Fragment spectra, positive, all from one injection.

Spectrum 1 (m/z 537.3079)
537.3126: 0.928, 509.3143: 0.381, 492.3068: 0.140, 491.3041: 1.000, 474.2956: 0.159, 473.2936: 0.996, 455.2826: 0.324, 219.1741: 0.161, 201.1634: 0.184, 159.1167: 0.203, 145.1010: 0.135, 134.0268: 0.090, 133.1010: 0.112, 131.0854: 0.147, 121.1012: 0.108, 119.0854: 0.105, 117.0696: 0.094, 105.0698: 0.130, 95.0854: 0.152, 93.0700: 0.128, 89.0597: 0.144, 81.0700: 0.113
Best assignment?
Losses from the precursor: CO to 509.3143, CH2O2 to 491.3041, CH2O2 + H2O to 473.2936. Ranked ion formulas (unconfirmed): C28H46N2O6P+ 0.54. The first would be C28H45N2O6P as [M+H]+. Under C28H46N2O6P+: assigned ions: 509.3143 C27H46N2O5P+, 491.3041 C27H44N2O4P+, 473.2936 C27H42N2O3P+, 219.1741 C15H23O+, 201.1634 C15H21+, 159.1167 C12H15+, 145.1010 C11H13+, 131.0854 C10H11+, 121.1012 C9H13+, 119.0854 C9H11+, 117.0696 C9H9+, 105.0698 C8H9+, 95.0854 C7H11+, 93.0700 C7H9+, 81.0700 C6H9+. Observed at 302 s.

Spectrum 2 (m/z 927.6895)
476.3421: 0.120, 475.3390: 1.000 = C27H48NaO5+, 133.1009: 0.056, 131.0855: 0.118 = C10H11+, 129.0700: 0.056 = C10H9+, 123.0803: 0.063 = C8H11O+, 119.0852: 0.060 = C9H11+, 117.0697: 0.079 = C9H9+, 109.0648: 0.050 = C7H9O+, 107.0853: 0.054 = C8H11+, 107.0491: 0.083 = C7H7O+, 105.0697: 0.147 = C8H9+, 97.0646: 0.068 = C6H9O+, 95.0855: 0.073 = C7H11+, 95.0491: 0.110 = C6H7O+, 93.0699: 0.103 = C7H9+, 91.0542: 0.137 = C7H7+, 83.0492: 0.142 = C5H7O+, 81.0700: 0.118 = C6H9+, 81.0335: 0.301 = C5H5O+, 79.0543: 0.187 = C6H7+, 67.0545: 0.068 = C5H7+
Best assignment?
Ion formula probably C54H96NaO10+. Another ion of the same compound would help confirm this. Observed at 303 s.

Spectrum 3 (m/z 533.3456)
533.3422: 1.000 = precursor, 493.1907: 0.060, 483.2627: 0.261, 465.2533: 0.149, 447.2408: 0.096, 413.2373: 0.085, 396.3105: 0.142, 395.2237: 0.048, 175.1120: 0.043 = C12H15O+, 161.1327: 0.046 = C12H17+, 157.1010: 0.086 = C12H13+, 145.1009: 0.042 = C11H13+, 133.1009: 0.059, 133.0858: 0.061, 119.0854: 0.049 = C9H11+, 107.0856: 0.054 = C8H11+, 105.0700: 0.043 = C8H9+, 95.0855: 0.105 = C7H11+, 93.0699: 0.058 = C7H9+, 89.0597: 0.100, 85.0284: 0.190 = C4H5O2+, 81.0700: 0.082 = C6H9+
Best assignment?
Ion formula probably C29H50NaO7+. Another ion of the same compound would help confirm this. Observed at 300 s.

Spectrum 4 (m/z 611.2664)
611.2645: 1.000 = precursor, 551.2444: 0.581 = C26H40NaO11+ loss of C2H4O2, 491.2225: 0.428, 431.2026: 0.352 = C22H32NaO7+ loss of C6H12O6, 371.1818: 0.223 = C20H28NaO5+, 229.1584: 0.315 = C16H21O+, 171.1168: 0.824 = C13H15+, 169.1012: 0.265 = C13H13+, 145.1012: 0.239 = C11H13+, 143.0855: 0.278 = C11H11+, 133.0858: 0.219, 131.0855: 0.287 = C10H11+, 129.0698: 0.313 = C10H9+, 119.0855: 0.257 = C9H11+, 117.0698: 0.267 = C9H9+, 105.0699: 0.270 = C8H9+, 93.0697: 0.257 = C7H9+, 91.0541: 0.375 = C7H7+, 89.0597: 0.420 = C4H9O2+, 81.0700: 0.322 = C6H9+, 79.0545: 0.234 = C6H7+, 67.0546: 0.224 = C5H7+
What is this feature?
Ion formula probably C28H44NaO13+. Observed at 302 s.

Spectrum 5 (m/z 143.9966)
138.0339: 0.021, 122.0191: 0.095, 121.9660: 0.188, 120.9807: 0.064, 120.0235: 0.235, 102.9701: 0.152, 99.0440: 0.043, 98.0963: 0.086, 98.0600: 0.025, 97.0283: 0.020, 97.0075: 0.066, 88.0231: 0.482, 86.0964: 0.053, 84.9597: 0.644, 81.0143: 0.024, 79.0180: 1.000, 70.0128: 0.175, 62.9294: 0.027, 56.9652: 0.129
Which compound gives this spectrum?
Low-mass fragments fit 79.0180 C5H3O+. Observed at 303 s.

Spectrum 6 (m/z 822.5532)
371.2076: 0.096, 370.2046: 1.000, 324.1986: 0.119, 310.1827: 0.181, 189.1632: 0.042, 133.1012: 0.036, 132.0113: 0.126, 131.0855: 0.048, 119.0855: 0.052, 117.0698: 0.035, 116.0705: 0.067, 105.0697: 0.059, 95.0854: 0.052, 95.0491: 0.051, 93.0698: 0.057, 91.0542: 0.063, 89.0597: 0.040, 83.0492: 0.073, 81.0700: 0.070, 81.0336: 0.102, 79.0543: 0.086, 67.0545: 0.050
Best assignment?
Low-mass fragments fit 119.0855 C9H11+, 116.0705 C5H10NO2+, 105.0697 C8H9+, 95.0854 C7H11+, 95.0491 C6H7O+, 93.0698 C7H9+, 91.0542 C7H7+, 83.0492 C5H7O+, 81.0700 C6H9+, 81.0336 C5H5O+, 79.0543 C6H7+, 67.0545 C5H7+. Observed at 303 s.

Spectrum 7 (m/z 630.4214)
401.3434: 0.239, 383.3312: 0.779, 365.3199: 0.565, 225.1847: 0.549 = C14H25O2+, 213.9700: 0.323, 195.9588: 0.258, 190.9532: 0.375, 172.9425: 0.405, 141.0180: 0.188 = C6H5O4+, 135.1167: 0.173 = C10H15+, 133.1014: 0.163, 133.0858: 0.668, 121.1011: 0.173 = C9H13+, 119.0854: 0.159 = C9H11+, 109.1011: 0.304 = C8H13+, 95.0854: 0.355 = C7H11+, 93.0699: 0.214 = C7H9+, 89.0597: 1.000 = C4H9O2+, 87.0442: 0.374 = C4H7O2+, 81.0698: 0.406 = C6H9+, 73.0286: 0.209 = C3H5O2+, 59.0496: 0.170 = C3H7O+
What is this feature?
Ion formula probably C33H60NO10+. Observed at 302 s.

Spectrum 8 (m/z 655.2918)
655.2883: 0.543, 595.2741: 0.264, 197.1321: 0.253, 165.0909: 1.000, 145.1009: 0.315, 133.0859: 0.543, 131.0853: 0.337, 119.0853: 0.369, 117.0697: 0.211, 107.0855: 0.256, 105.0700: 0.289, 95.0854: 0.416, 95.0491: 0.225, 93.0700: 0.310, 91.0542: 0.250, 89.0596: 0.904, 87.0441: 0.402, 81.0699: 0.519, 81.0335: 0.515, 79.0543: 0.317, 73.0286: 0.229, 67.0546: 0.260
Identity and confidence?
Low-mass fragments fit 145.1009 C11H13+, 131.0853 C10H11+, 119.0853 C9H11+, 117.0697 C9H9+, 107.0855 C8H11+, 105.0700 C8H9+, 95.0854 C7H11+, 95.0491 C6H7O+, 93.0700 C7H9+, 91.0542 C7H7+, 89.0596 C4H9O2+, 87.0441 C4H7O2+, 81.0699 C6H9+, 81.0335 C5H5O+, 79.0543 C6H7+, 73.0286 C3H5O2+, 67.0546 C5H7+. Often a marker: 91.0542 (benzyl or tropylium), 89.0596 (polyethylene glycol unit); isomers are possible. Observed at 302 s.

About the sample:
Sample origin: Homo sapiens
Instrument: Q Exactive
Study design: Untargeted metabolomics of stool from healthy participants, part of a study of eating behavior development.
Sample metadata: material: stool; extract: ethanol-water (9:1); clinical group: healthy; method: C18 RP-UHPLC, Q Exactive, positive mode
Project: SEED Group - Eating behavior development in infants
